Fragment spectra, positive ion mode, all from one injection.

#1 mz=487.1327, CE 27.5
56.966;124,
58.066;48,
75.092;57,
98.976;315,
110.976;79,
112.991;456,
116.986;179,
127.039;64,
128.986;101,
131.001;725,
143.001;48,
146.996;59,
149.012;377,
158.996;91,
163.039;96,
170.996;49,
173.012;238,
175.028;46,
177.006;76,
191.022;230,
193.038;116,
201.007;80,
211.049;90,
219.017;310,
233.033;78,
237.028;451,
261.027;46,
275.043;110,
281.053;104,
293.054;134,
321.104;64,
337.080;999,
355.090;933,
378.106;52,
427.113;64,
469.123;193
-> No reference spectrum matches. No formula scored well. Neutral losses: H2O to 469.123, C5H8O4 to 355.090. By mass alone: 127.039 C6H7O3+, 75.092 C3H11N2+.

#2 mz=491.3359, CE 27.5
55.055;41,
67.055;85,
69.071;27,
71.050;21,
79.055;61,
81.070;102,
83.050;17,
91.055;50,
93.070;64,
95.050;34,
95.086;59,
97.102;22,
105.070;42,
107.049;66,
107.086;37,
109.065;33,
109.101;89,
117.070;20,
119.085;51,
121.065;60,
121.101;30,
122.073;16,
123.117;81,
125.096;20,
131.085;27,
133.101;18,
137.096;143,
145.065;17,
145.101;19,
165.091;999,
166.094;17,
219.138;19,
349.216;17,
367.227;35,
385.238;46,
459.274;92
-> Ion C29H47O6+, likely [M+H]+ of C29H46O6; structure open. Likely class: Prenol lipids.
Structure candidates for C29H46O6 [M+H]+, most likely first: 0.09 Cc1c(C)c2c(c(C)c1O)CCC(C)(CCCC(C)CCCC(C)CCCC(C(=O)O)C(=O)O)O2 (in silico) | 0.04 Cc1c(C)c2c(c(C)c1O)CCC(C)(CCCC(C)CCCC(CCCC(C)C(=O)O)C(=O)O)O2 (in silico) | 0.03 Cc1c(C)c2c(c(C)c1O)CCC(C)(CCCC(CCCC(C)CCCC(C)C(=O)O)C(=O)O)O2 (in silico) | 0.84 none of these
Peak assignments: 165.091 C10H13O2+ | 137.096 C9H13O+ | 123.117 C9H15+ | 121.065 C8H9O+ | 119.085 C9H11+ | 109.101 C8H13+ | 107.049 C7H7O+ | 105.070 C8H9+ | 95.086 C7H11+ | 93.070 C7H9+ | 91.055 C7H7+ | 81.070 C6H9+ | 79.055 C6H7+ | 67.055 C5H7+ | 55.055 C4H7+

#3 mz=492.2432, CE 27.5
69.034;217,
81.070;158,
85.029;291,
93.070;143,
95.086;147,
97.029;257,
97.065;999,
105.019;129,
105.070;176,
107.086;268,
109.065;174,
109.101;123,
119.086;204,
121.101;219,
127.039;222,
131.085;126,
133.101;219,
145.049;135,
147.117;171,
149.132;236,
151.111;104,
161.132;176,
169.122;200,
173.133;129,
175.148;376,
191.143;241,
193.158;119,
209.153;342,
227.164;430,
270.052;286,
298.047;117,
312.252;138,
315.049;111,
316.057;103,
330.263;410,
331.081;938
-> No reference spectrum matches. No formula scored well. By mass alone: 173.133 C13H17+, 169.122 C10H17O2+, 161.132 C12H17+, 151.111 C10H15O+, 149.132 C11H17+, 147.117 C11H15+, 133.101 C10H13+, 131.085 C10H11+, 127.039 C6H7O3+, 121.101 C9H13+, 119.086 C9H11+, 109.101 C8H13+, 109.065 C7H9O+, 107.086 C8H11+, 105.070 C8H9+, 105.019 C3H5O4+, 97.065 C6H9O+, 97.029 C5H5O2+, 95.086 C7H11+, 93.070 C7H9+, 85.029 C4H5O2+, 81.070 C6H9+, 69.034 C4H5O+.

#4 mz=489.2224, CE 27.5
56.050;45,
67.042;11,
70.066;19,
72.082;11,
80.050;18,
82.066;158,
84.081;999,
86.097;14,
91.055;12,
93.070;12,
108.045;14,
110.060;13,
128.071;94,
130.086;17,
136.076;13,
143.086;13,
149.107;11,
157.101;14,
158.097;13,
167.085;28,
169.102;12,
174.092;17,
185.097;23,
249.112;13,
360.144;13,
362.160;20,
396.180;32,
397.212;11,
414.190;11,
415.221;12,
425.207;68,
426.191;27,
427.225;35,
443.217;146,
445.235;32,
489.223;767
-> Best ion formula, uncertain: C25H33N2O8+.
Peak assignments: 489.223 C25H33N2O8+ precursor | 443.217 C24H31N2O6+ (loss of CH2O2) | 425.207 C24H29N2O5+ (loss of CH2O2 + H2O) | 128.071 C6H10NO2+ | 84.081 C5H10N+ | 82.066 C5H8N+ | 56.050 C3H6N+

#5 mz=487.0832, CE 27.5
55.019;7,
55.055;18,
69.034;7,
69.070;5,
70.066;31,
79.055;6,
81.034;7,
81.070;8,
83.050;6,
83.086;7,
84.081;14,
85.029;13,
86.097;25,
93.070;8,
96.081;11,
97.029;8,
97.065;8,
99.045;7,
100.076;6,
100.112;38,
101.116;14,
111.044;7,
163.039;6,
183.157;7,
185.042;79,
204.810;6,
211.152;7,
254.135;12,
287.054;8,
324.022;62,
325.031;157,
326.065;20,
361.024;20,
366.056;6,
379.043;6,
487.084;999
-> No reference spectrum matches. Formula candidates: C19H23N2O9S2+ (score 0.09, explains 86%). Neutral losses: C6H10O5 to 325.031. By mass alone: 100.112 C6H14N+, 97.065 C6H9O+, 97.029 C5H5O2+, 96.081 C6H10N+, 93.070 C7H9+, 86.097 C5H12N+, 85.029 C4H5O2+, 84.081 C5H10N+, 81.070 C6H9+.

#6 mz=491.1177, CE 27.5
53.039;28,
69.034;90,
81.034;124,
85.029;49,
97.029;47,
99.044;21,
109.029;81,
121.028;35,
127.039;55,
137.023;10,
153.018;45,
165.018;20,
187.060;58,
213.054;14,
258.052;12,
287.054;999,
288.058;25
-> Likely kaempferol-O-acetylhexoside, CC(=O)OCC1OC(Oc2c(-c3ccc(O)cc3)oc3cc(O)cc(O)c3c2=O)C(O)C(O)C1O or a close isomer (C23H22O12, [M+H]+). Likely class: Flavonoids.
Structure candidates for C23H22O12 [M+H]+, most likely first: 0.20 kaempferol-O-acetylhexoside, CC(=O)OCC1OC(Oc2c(-c3ccc(O)cc3)oc3cc(O)cc(O)c3c2=O)C(O)C(O)C1O | 0.80 none of these
Peak assignments: 287.054 C15H11O6+ | 187.060 C8H11O5+ | 153.018 C7H5O4+ | 127.039 C6H7O3+ | 109.029 C6H5O2+ | 97.029 C5H5O2+ | 85.029 C4H5O2+ | 81.034 C5H5O+ | 69.034 C4H5O+

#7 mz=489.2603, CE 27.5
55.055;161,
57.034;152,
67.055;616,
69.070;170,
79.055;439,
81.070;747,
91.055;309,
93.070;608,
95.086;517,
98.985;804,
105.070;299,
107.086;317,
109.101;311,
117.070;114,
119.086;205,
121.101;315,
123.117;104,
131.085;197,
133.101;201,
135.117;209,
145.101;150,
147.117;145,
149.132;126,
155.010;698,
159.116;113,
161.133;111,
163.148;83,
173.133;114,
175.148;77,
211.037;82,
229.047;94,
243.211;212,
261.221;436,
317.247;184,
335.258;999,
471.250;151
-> Best ion formula, uncertain: C24H42O8P+.
Peak assignments: 471.250 C24H40O7P+ (loss of H2O) | 335.258 C21H35O3+ (loss of C3H7O5P) | 317.247 C21H33O2+ (loss of C3H9O6P) | 261.221 C18H29O+ | 243.211 C18H27+ | 229.047 C6H14O7P+ | 211.037 C6H12O6P+ | 175.148 C13H19+ | 173.133 C13H17+ | 163.148 C12H19+ | 161.133 C12H17+ | 159.116 C12H15+ | 155.010 C3H8O5P+ | 149.132 C11H17+ | 147.117 C11H15+ | 145.101 C11H13+ | 135.117 C10H15+ | 133.101 C10H13+ | 131.085 C10H11+ | 123.117 C9H15+ | 121.101 C9H13+ | 119.086 C9H11+ | 117.070 C9H9+ | 109.101 C8H13+ | 107.086 C8H11+ | 105.070 C8H9+ | 98.985 H4O4P+ | 95.086 C7H11+ | 93.070 C7H9+ | 91.055 C7H7+ | 81.070 C6H9+ | 79.055 C6H7+ | 69.070 C5H9+ | 67.055 C5H7+ | 57.034 C3H5O+ | 55.055 C4H7+

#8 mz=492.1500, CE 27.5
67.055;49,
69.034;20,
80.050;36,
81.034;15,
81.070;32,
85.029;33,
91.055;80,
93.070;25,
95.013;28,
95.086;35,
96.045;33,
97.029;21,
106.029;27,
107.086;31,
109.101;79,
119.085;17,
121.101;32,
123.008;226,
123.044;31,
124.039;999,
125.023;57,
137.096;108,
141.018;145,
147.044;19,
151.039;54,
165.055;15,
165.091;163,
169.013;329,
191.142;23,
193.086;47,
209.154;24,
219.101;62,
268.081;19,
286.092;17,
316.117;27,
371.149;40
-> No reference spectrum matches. Formula candidates: C23H26NO11+ (score 0.78, explains 96%). The first would be C23H22O11 as [M+NH4]+. Under C23H26NO11+: assigned ions: 371.149 C21H23O6+, 219.101 C13H15O3+, 193.086 C11H13O3+, 169.013 C7H5O5+, 165.091 C10H13O2+, 151.039 C8H7O3+, 141.018 C6H5O4+, 137.096 C9H13O+, 125.023 C6H5O3+, 109.101 C8H13+, 91.055 C7H7+, 67.055 C5H7+.

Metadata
Source given for the study: Dioscorea bulbifera
Instrument: Q Exactive
Project: Reference metabolome of Dioscorea bulbifera, several tissues, redundant spectra removed
